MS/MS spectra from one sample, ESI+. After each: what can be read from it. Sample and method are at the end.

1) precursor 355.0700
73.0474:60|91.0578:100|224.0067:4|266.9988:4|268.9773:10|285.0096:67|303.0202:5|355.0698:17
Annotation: Likely siloxane background ion. RT 182 s.

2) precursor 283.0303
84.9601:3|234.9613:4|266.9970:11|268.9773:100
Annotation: Likely inorganic or metal-containing ion. RT 188 s.

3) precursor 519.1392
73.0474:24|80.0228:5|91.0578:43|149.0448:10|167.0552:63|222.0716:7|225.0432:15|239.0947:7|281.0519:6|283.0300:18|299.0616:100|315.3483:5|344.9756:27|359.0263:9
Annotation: Likely siloxane background ion. RT 192 s.

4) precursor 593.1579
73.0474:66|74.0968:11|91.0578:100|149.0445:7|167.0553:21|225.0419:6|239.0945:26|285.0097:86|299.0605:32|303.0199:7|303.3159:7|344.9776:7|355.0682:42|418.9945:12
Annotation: Likely siloxane background ion. RT 186 s.

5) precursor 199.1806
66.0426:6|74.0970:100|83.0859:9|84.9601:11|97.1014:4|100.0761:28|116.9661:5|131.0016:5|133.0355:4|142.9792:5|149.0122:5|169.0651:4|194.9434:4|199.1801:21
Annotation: Ion formula probably C11H23N2O+. The call may need more than this one scan. RT 179 s.
Possible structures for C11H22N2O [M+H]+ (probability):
- 3-cyclohexyl-1,1-diethylurea, CCN(CC)C(=O)NC1CCCCC1 (0.14)
- none of these (0.86)
Annotated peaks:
- 199.1801 C11H23N2O+ (precursor)
- 100.0761 C5H10NO+ (loss of C6H13N)
- 97.1014 C7H13+
- 83.0859 C6H11+
- 74.0970 C4H12N+

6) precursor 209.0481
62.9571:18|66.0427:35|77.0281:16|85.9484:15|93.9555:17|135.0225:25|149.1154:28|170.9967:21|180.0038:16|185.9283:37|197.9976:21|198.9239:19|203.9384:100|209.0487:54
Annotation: Likely inorganic or metal-containing ion. This scan alone may not settle the call. RT 206 s.

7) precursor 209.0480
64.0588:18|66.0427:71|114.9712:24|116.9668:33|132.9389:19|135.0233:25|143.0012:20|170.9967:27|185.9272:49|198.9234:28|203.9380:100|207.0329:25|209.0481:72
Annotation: Likely inorganic or metal-containing ion. This scan alone may not settle the call. RT 177 s.

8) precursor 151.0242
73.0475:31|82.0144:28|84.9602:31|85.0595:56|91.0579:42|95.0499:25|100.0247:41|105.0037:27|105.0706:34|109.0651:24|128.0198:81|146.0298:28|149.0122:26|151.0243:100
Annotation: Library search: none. No formula scored well. RT 190 s.

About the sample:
Sample origin: Rivularia sp.
Acquired on: Q Exactive HF
Preparation in this study: Methanol extract or standards injected on Kinetex C18 micro-flow column (150x1 mm) with water/acetonitrile 0.1% formic acid gradient; post-column ammonium acetate make-up and chymotrypsin infusion; Q Exactive HF, positive mode.
Study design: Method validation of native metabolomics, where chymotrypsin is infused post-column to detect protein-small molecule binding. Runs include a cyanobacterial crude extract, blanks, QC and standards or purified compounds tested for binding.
Sample metadata: material: cyanobacterial biofilm crude extract
Study: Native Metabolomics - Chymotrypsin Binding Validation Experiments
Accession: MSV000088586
